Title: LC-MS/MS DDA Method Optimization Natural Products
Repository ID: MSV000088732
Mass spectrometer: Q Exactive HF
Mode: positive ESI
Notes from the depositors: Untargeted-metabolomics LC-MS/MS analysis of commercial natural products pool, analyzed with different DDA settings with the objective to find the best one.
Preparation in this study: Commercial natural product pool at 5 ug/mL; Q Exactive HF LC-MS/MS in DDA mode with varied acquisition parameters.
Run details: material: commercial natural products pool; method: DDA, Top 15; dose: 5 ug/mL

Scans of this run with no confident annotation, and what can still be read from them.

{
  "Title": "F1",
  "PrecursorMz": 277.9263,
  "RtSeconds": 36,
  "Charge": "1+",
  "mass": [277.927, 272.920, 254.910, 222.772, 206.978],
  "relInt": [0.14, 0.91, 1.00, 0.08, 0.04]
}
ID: Likely inorganic or metal-containing ion. This scan alone may not settle the call. (p = 0.78)

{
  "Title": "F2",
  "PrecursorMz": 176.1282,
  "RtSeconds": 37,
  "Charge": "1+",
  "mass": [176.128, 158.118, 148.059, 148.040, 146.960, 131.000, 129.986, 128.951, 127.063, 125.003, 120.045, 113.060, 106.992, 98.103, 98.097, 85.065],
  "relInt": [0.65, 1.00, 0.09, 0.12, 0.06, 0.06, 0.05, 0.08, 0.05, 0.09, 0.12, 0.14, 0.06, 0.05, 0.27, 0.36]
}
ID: Likely formula C8H17NO3 ([M+H]+, ion C8H18NO3+). (p = 0.72).
Annotated peaks: 85.065: C5H9O+ | 98.097: C6H12N+ | 113.060: C6H9O2+ | 158.118: C8H16NO2+ | 176.128: C8H18NO3+ precursor

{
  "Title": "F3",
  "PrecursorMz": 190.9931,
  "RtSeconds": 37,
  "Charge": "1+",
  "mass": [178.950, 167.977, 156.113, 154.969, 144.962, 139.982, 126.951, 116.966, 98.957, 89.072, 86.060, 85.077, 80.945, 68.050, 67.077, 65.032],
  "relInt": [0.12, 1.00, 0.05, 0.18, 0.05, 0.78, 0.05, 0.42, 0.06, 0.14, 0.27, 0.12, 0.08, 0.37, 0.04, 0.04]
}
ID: Likely inorganic or metal-containing ion. (p = 0.80)

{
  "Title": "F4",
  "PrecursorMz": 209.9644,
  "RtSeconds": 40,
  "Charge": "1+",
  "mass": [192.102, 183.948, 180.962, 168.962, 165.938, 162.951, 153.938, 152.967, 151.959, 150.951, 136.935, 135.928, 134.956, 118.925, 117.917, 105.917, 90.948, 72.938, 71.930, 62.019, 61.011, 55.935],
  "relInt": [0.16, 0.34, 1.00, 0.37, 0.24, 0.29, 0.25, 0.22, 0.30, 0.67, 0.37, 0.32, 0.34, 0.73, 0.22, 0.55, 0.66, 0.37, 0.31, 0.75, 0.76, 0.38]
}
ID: Likely inorganic or metal-containing ion. (p = 0.80)

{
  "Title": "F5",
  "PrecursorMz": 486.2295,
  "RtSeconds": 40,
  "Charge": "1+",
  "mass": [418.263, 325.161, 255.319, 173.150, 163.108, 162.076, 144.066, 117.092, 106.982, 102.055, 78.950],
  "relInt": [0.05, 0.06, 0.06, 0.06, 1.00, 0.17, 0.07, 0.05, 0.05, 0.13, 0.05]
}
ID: Tentatively 3''-deamino-3''-hydroxykanamycin C, NC1CC(N)C(OC2OC(CO)C(O)C(O)C2O)C(O)C1OC1OC(CO)C(O)C(O)C1N or a related isomer (C18H35N3O12, [M+H]+). (p = 0.52).
Annotated peaks: 102.055: C4H8NO2+ | 117.092: C6H13O2+ | 144.066: C6H10NO3+ | 162.076: C6H12NO4+ | 163.108: C6H15N2O3+ | 325.161: C12H25N2O8+
Chance of each structure for C18H35N3O12 [M+H]+: kanamycin X, NC1CC(N)C(OC2OC(CO)C(O)C(O)C2O)C(O)C1OC1OC(CO)C(O)C(N)C1O (8%) | NCC1OC(OC2C(N)CC(N)C(OC3OC(CO)C(O)C(O)C3O)C2O)C(O)C(O)C1O (7%) | 3''-deamino-3''-hydroxykanamycin C, NC1CC(N)C(OC2OC(CO)C(O)C(O)C2O)C(O)C1OC1OC(CO)C(O)C(O)C1N (3%) | other (82%)

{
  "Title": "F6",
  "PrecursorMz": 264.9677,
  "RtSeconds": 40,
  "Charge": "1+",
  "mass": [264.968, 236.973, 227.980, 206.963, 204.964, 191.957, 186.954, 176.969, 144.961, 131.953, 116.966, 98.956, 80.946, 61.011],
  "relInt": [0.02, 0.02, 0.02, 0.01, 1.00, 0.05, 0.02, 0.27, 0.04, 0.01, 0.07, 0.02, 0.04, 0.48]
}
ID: Likely inorganic or metal-containing ion. (p = 0.80)

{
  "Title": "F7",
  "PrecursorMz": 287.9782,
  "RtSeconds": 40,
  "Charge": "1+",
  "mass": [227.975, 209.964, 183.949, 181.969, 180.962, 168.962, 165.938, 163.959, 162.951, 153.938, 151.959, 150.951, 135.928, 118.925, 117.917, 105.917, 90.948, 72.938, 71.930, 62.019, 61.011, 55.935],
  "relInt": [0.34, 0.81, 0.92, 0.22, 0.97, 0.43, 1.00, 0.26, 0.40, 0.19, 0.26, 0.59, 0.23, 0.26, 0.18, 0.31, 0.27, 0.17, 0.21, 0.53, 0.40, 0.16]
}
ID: Likely inorganic or metal-containing ion. (p = 0.80)

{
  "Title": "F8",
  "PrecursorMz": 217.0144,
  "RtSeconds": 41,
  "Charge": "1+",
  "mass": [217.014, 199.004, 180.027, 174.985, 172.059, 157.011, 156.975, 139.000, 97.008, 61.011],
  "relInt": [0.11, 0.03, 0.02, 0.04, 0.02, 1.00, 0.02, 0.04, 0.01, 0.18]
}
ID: Ion formula probably C6H10NaO5S+. This spectrum alone may not be enough to confirm it. (p = 0.67).
Annotated peaks: 61.011: C2H5S+ | 139.000: C4H4NaO4+ | 157.011: C4H6NaO5+ | 217.014: C6H10NaO5S+ precursor

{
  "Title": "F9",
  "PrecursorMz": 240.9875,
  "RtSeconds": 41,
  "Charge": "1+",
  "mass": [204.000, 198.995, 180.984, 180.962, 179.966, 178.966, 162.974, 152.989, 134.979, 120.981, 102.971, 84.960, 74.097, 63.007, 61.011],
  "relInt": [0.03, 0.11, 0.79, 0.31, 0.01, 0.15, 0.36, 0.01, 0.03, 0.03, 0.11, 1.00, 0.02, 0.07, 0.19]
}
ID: Likely inorganic or metal-containing ion. This scan alone may not settle the call. (p = 0.78)

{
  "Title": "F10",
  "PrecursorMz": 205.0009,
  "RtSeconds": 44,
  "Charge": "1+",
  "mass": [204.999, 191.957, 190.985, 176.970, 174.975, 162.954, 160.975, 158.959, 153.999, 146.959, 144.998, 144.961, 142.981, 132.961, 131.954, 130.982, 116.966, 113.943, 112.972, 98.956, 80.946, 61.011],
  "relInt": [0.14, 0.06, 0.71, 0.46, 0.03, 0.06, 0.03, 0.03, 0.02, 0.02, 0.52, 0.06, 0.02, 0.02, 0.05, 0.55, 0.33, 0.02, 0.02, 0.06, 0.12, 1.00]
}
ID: Likely inorganic or metal-containing ion. (p = 0.80)

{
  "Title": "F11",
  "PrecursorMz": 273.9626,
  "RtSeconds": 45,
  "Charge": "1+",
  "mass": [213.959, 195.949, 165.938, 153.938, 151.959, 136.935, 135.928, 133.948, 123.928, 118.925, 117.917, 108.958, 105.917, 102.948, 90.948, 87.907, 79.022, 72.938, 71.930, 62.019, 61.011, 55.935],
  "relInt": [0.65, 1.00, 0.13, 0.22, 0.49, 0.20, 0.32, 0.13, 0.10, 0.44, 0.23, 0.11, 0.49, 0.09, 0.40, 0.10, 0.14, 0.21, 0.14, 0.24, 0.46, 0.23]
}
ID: Likely inorganic or metal-containing ion. (p = 0.80)

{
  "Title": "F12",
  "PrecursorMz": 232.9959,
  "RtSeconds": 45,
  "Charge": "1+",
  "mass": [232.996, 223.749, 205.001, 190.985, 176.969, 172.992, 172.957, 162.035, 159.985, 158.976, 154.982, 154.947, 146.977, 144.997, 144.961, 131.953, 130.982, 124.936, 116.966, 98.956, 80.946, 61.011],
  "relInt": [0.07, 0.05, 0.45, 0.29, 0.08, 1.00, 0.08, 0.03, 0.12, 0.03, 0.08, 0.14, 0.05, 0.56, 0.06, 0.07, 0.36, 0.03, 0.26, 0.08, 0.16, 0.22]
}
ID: Likely inorganic or metal-containing ion. This scan alone may not settle the call. (p = 0.78)

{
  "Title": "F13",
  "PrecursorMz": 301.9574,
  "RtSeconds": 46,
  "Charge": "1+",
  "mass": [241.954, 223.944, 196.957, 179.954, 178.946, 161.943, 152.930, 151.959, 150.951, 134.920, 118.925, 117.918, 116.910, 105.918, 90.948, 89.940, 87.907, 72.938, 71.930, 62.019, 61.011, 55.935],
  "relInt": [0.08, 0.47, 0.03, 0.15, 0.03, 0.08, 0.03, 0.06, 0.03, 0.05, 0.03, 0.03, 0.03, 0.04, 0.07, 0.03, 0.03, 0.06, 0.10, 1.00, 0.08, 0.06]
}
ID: Likely inorganic or metal-containing ion. (p = 0.80)

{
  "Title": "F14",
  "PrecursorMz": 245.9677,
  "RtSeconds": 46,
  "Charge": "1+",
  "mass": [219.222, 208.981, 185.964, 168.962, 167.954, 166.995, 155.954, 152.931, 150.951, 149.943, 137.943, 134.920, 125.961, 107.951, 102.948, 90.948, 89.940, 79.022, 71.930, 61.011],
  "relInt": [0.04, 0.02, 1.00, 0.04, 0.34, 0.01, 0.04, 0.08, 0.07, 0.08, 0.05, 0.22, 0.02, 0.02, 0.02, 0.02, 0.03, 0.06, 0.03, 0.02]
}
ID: Likely inorganic or metal-containing ion. (p = 0.80)

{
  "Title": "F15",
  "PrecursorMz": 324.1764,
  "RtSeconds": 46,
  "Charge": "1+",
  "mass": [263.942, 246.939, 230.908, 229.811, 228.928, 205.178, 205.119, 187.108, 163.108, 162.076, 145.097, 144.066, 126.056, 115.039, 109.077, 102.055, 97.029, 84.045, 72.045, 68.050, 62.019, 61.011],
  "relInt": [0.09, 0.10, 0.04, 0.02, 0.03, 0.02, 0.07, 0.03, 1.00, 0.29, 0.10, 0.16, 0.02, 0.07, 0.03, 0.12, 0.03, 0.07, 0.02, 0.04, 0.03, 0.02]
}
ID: Likely formula C12H25N3O7 ([M+H]+, ion C12H26N3O7+). Likely class: Organooxygen compounds. (p = 0.97).
Annotated peaks: 68.050: C4H6N+ | 84.045: C4H6NO+ | 102.055: C4H8NO2+ | 115.039: C5H7O3+ | 144.066: C6H10NO3+ | 145.097: C6H13N2O2+ | 162.076: C6H12NO4+ | 163.108: C6H15N2O3+ | 205.119: C8H17N2O4+
Chance of each structure for C12H25N3O7 [M+H]+: 4-O-(6-Amino-6-deoxy-glucopyranosyl)-2-deoxy-streptamine, NCC1OC(OC2C(N)CC(N)C(O)C2O)C(O)C(O)C1O (27%) | Paromamine, NC1CC(N)C(OC2OC(CO)C(O)C(O)C2N)C(O)C1O (21%) | Tobramycin, fragment AB or degraded, NC1CC(N)C(OC2OC(CO)C(O)C(N)C2O)C(O)C1O (10%) | other (42%)

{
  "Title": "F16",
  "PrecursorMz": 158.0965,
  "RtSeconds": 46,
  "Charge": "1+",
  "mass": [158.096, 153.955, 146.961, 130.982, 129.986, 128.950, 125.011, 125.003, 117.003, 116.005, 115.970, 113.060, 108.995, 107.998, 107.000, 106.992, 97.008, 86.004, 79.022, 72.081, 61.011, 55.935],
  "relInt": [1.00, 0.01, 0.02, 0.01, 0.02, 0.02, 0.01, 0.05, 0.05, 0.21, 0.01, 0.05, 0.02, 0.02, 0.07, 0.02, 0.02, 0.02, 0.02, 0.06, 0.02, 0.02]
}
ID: Ion formula probably C11H12N+. Possibly formed in the source.

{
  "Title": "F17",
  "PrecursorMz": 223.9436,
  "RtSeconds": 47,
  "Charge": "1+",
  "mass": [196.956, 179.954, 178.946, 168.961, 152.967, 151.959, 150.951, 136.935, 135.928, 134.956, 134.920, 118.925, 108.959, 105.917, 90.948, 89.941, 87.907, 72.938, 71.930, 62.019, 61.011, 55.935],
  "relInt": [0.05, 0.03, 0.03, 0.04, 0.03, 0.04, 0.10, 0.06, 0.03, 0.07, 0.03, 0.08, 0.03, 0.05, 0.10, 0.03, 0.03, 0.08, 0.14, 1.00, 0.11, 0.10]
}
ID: Likely inorganic or metal-containing ion. (p = 0.80)

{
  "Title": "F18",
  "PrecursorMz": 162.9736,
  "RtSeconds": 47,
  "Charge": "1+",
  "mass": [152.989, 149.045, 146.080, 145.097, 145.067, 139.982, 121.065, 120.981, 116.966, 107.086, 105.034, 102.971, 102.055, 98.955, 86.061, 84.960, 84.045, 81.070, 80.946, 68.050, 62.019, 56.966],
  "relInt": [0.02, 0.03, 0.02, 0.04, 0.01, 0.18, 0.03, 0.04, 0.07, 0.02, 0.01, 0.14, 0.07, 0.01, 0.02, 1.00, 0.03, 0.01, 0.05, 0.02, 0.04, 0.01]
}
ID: Likely inorganic or metal-containing ion. (p = 0.80)

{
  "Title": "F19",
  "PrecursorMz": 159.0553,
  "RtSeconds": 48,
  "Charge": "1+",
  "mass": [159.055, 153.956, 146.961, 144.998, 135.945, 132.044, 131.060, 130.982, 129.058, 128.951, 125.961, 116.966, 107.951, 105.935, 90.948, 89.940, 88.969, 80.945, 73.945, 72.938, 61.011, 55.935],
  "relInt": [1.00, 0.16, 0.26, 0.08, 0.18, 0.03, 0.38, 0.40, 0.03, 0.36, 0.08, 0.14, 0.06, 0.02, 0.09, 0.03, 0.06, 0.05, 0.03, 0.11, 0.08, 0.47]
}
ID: Mass differences fit CO to 131.060. Low-mass fragments fit 131.060 C8H7N2+. No confident formula. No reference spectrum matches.

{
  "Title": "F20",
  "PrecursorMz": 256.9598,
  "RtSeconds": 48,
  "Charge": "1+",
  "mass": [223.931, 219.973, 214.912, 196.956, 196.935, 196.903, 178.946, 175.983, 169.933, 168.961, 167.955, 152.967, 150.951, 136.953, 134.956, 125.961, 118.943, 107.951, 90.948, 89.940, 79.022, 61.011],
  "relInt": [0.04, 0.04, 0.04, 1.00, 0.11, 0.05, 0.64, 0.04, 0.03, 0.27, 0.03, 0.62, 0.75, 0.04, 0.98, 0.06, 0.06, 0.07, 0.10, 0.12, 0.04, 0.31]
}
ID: Likely inorganic or metal-containing ion. (p = 0.80)

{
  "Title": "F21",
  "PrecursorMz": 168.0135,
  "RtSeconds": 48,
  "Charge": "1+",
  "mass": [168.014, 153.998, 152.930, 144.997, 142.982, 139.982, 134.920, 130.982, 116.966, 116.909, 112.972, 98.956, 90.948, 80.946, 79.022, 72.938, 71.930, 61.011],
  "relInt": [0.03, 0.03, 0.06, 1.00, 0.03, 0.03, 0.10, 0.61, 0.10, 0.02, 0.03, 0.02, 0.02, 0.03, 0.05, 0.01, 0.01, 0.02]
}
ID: Likely inorganic or metal-containing ion. This scan alone may not settle the call. (p = 0.78)

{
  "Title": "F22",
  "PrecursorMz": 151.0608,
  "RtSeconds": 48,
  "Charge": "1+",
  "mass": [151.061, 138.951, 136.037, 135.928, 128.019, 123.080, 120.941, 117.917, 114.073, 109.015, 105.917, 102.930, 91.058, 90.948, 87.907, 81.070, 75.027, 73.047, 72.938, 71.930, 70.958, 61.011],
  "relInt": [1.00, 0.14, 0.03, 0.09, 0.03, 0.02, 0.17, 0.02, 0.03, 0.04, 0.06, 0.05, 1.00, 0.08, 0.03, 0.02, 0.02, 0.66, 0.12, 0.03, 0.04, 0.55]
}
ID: Ion formula probably C6H15S2+. (p = 0.59).
Annotated peaks: 61.011: C2H5S+ | 91.058: C4H11S+ | 151.061: C6H15S2+ precursor
Chance of each structure for C6H15S2 [M]+: CCC[S+](C)CCS (in silico) (17%) | other (83%)
